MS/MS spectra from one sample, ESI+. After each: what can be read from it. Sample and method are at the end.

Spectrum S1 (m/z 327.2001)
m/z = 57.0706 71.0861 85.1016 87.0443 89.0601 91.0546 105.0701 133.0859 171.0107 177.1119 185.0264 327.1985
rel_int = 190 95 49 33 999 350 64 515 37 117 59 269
annotation = [C4H9+] [C5H11+] [C6H13+] - [C4H9O2+] [C7H7+] [C8H9+] - - - - [C14H31O8+ (precursor)]
Call: Likely heptaethylene glycol, OCCOCCOCCOCCOCCOCCOCCO or a close isomer (C14H30O8, [M+H]+). Estimated probability 0.79. RT = 0.2 min.
Candidates for C14H30O8 [M+H]+, with the chance of each: heptaethylene glycol, OCCOCCOCCOCCOCCOCCOCCO: 0.42; none of these: 0.58

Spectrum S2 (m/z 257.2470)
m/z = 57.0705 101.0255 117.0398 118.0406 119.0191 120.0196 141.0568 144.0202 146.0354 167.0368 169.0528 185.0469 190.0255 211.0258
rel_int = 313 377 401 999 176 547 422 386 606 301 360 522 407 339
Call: Best ion formula, uncertain: C16H33O2+. RT = 0.2 min

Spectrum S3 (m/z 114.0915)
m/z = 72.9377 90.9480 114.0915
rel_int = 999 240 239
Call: Best ion formula, uncertain: C6H12NO+. Much of the strong signal is not assigned to this ion. RT = 0.2 min

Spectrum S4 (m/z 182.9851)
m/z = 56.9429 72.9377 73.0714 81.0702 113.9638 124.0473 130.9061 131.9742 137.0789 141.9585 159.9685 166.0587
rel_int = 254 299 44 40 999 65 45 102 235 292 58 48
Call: Reads as inorganic or metal-containing ion. Estimated probability 0.80. RT = 0.2 min

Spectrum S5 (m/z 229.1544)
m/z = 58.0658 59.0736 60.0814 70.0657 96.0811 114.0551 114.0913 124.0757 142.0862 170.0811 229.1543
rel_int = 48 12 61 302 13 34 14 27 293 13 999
annotation = [C3H8N+] - [C3H10N+ protonated trimethylamine] [C4H8N+ pyrrolinium (proline/pyrrolidine immonium)] [C6H10N+] [C5H8NO2+] [C6H12NO+] [C7H10NO+] [C7H12NO2+ loss of C4H9NO] [C8H12NO3+ loss of C3H9N] [C11H21N2O3+ (precursor)]
Call: Likely Tmap, CC(C(=O)N1CCCC1C(=O)[O-])[N+](C)(C)C (C11H21N2O3, [M]+). Estimated probability 0.70. RT = 0.3 min.
Candidates for C11H20N2O3 [M]+, with the chance of each: Tmap, CC(C(=O)N1CCCC1C(=O)[O-])[N+](C)(C)C: 0.70; none of these: 0.30

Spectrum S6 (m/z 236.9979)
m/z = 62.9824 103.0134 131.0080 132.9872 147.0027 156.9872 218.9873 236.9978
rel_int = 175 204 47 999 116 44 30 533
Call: Ranked ion formulas (unconfirmed): C7H10O5PS+ (73% of fragment height); C8H10ClO4S+ (66% of fragment height). RT = 0.3 min

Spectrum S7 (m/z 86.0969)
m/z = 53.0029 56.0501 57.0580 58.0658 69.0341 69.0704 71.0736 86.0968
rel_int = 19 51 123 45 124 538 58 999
annotation = - [C3H6N+ loss of C2H6] - [C3H8N+ loss of C2H4] - [C5H9+ loss of NH3] - [C5H12N+ (precursor)]
Call: Likely formula C5H11N ([M+H]+, ion C5H12N+). Estimated probability 0.79. RT = 0.3 min.
Candidates for C5H11N [M+H]+, with the chance of each: pentan-2-imine, CCCC(C)=N: 0.15; Piperidine, C1CCNCC1: 0.10; none of these: 0.75

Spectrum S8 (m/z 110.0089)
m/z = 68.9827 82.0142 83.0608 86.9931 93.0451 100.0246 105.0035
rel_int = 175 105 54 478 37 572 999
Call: Likely magnesium adduct ion: MgC3H4NO2+. Estimated probability 0.96. RT = 0.3 min

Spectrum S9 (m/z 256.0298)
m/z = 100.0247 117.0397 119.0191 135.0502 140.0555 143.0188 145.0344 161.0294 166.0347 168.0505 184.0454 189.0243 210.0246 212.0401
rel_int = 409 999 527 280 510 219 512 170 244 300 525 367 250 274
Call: Precursor loses CO2 to 212.0401, CH2O2 to 210.0246. RT = 0.3 min

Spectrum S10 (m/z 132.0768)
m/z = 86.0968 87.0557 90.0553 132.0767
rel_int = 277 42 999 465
annotation = - [C3H7N2O+ loss of CH3NO] [C3H8NO2+ loss of CH2N2] [C4H10N3O2+ (precursor)]
Call: Likely Creatine, CN(CC(=O)O)C(=N)N (C4H9N3O2, [M+H]+). Estimated probability 0.89. RT = 0.4 min.
Candidates for C4H9N3O2 [M+H]+, with the chance of each: Creatine, CN(CC(=O)O)C(=N)N: 0.89; none of these: 0.11

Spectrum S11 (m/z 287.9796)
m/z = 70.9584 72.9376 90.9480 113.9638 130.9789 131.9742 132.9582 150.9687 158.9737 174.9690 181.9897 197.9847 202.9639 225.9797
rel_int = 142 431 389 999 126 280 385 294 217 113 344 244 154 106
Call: Reads as inorganic or metal-containing ion. Estimated probability 0.80. RT = 0.5 min

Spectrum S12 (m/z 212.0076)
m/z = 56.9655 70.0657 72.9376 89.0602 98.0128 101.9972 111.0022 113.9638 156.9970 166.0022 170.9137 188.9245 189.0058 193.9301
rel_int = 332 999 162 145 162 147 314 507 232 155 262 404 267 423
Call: Precursor loses CH2O2 to 166.0022. RT = 0.6 min

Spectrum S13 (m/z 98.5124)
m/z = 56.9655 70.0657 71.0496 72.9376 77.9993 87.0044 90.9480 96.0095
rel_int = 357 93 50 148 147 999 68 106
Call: Not annotated. RT = 0.6 min

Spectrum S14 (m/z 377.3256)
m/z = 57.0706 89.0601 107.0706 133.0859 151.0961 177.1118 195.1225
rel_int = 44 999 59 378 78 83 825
annotation = [C4H9+] - [C4H11O3+] - [C6H15O4+] - [C8H19O5+]
Call: Tentatively 2-[2-[2-(2-tridecoxyethoxy)ethoxy]ethoxy]ethanol, CCCCCCCCCCCCCOCCOCCOCCOCCO or a related isomer (C21H44O5, [M+H]+). Estimated probability 0.52. RT = 0.6 min.
Candidates for C21H44O5 [M+H]+, with the chance of each: 2-[2-[2-(2-tridecoxyethoxy)ethoxy]ethoxy]ethanol, CCCCCCCCCCCCCOCCOCCOCCOCCO: 0.34; none of these: 0.66

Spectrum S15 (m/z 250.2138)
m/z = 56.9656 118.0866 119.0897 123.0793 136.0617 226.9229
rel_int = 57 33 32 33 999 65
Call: Composition C14H29NNaO+; not identified further. This ion alone may not settle the call. Much of the strong signal is not assigned to this ion. RT = 0.6 min

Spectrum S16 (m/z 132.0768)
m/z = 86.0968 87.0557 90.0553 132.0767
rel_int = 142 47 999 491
annotation = - [C3H7N2O+ loss of CH3NO] [C3H8NO2+ loss of CH2N2] [C4H10N3O2+ (precursor)]
Call: Likely Creatine, CN(CC(=O)O)C(=N)N (C4H9N3O2, [M+H]+). Estimated probability 0.88. RT = 0.6 min.
Candidates for C4H9N3O2 [M+H]+, with the chance of each: Creatine, CN(CC(=O)O)C(=N)N: 0.88; none of these: 0.12

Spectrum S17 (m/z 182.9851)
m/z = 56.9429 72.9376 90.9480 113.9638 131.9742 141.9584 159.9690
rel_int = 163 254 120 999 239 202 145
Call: Reads as inorganic or metal-containing ion. Estimated probability 0.80. RT = 0.6 min

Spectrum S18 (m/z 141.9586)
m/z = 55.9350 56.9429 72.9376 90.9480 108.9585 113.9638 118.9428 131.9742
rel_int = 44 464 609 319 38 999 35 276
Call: Reads as inorganic or metal-containing ion. Estimated probability 0.80. RT = 0.7 min

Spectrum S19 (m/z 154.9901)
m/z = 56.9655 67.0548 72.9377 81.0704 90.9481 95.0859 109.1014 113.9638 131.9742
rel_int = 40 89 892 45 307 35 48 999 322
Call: Reads as inorganic or metal-containing ion. Estimated probability 0.80. RT = 0.7 min

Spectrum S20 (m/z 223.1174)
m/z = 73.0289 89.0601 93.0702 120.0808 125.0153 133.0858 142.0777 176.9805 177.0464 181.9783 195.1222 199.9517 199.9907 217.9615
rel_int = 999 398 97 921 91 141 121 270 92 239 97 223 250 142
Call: By mass alone: 120.0808 C8H10N+, 93.0702 C7H9+, 89.0601 C4H9O2+, 73.0289 C3H5O2+. Often a marker: 120.0808 (phenylalanine immonium), 89.0601 (polyethylene glycol unit); isomers are possible. RT = 0.7 min

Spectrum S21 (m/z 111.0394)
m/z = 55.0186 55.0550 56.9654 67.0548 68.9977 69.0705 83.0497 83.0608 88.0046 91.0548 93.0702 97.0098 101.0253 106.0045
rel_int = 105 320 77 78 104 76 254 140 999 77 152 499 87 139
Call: No confident match or formula. RT = 0.7 min

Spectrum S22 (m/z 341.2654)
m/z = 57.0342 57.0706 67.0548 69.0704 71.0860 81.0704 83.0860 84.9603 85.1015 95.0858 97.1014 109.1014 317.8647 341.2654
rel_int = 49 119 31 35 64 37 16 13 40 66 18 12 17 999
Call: By mass alone: 109.1014 C8H13+, 97.1014 C7H13+, 95.0858 C7H11+, 85.1015 C6H13+, 83.0860 C6H11+, 81.0704 C6H9+, 71.0860 C5H11+, 69.0704 C5H9+, 67.0548 C5H7+, 57.0706 C4H9+, 57.0342 C3H5O+. Ranked ion formulas (unconfirmed): C18H38NaO4+ (84% of fragment height). RT = 0.7 min

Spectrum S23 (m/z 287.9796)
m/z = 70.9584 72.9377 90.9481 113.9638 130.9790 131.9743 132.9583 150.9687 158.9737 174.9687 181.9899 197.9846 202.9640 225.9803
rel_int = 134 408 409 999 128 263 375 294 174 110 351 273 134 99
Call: Reads as inorganic or metal-containing ion. Estimated probability 0.80. RT = 0.7 min

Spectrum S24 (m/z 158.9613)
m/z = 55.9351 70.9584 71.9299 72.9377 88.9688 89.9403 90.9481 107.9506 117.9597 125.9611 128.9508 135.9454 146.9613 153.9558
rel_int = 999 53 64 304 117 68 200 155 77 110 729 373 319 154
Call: Reads as inorganic or metal-containing ion. Estimated probability 0.80. RT = 0.8 min

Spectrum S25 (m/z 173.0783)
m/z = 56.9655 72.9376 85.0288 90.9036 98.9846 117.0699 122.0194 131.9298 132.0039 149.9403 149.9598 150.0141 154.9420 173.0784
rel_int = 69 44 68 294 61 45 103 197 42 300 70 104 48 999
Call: Reads as inorganic or metal-containing ion. This scan alone may not settle the call. Estimated probability 0.78. RT = 0.8 min

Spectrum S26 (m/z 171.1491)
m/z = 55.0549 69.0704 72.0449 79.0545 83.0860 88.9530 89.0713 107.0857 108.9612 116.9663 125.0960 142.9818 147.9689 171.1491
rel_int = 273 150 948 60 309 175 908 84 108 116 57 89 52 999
annotation = [C4H7+] [C5H9+] [C3H6NO+ loss of C6H13N] [C6H7+ loss of C3H12N2O] [C6H11+ loss of C3H8N2O] - [C3H9N2O+ loss of C6H10] [C8H11+ loss of CH8N2O] - - [C8H13O+ loss of CH6N2] - - [C9H19N2O+ (precursor)]
Call: Likely formula C9H18N2O ([M+H]+, ion C9H19N2O+). Estimated probability 0.88. RT = 0.8 min.
Candidates for C9H18N2O [M+H]+, with the chance of each: 3-Cyclohexyl-1,1-dimethylurea, CN(C)C(=O)NC1CCCCC1: 0.48; none of these: 0.52

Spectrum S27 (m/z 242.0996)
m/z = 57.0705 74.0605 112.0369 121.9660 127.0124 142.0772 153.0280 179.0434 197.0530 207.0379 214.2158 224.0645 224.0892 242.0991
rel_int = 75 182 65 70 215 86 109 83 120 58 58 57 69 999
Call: Composition C9H17NNaO5+; not identified further. This scan alone may not settle the call. RT = 0.8 min

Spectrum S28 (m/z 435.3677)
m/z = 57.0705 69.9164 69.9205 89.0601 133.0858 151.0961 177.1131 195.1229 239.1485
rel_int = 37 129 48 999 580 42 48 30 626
annotation = - - - - - [C6H15O4+] - - [C10H23O6+]
Call: Tentatively CCCCCCCCCCCCCCOCCOCCOCCOCCOCCO or a related isomer (C24H50O6, [M+H]+). Estimated probability 0.52. RT = 0.8 min.
Candidates for C24H50O6 [M+H]+, with the chance of each: CCCCCCCCCCCCCCOCCOCCOCCOCCOCCO: 0.33; CCCCCCCCCCCCC(C)OCCOCCOCCOCCOCCO (in silico): 0.03; none of these: 0.64

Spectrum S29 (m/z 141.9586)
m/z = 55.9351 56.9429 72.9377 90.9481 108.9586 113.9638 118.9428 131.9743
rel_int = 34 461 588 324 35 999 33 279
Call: Reads as inorganic or metal-containing ion. Estimated probability 0.80. RT = 0.8 min

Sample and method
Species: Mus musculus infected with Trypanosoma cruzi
Acquired on: q-exactive plus
Study design: Left ventricles from mice chronically infected with Trypanosoma cruzi and from uninfected controls were divided into inner and outer wall sections. The study maps metabolite distribution across the ventricular wall in infected versus control hearts.
Sample metadata: health: chronic Chagas disease; treatment: Trypanosoma cruzi infection; material: left ventricle, inner wall
Data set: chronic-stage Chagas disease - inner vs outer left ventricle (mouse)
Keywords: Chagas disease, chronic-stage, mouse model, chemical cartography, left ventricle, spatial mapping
